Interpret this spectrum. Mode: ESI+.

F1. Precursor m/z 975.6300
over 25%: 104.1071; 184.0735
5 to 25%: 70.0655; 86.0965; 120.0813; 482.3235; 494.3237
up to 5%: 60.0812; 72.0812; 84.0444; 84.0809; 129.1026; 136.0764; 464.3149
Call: By mass alone: 120.0813 C8H10N+, 104.1071 C5H14NO+, 86.0965 C5H12N+, 70.0655 C4H8N+. Often a marker: 104.1071 (choline); isomers are possible. tR 5.9 min.

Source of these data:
Organism or sample type: Mus musculus
Acquired on: Q Exactive
Study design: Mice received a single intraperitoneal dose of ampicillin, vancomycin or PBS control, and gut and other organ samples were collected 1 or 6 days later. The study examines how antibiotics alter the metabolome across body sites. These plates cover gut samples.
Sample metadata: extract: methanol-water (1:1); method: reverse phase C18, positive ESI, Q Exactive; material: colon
Title: ABX 3D Mouse Plates 1-16
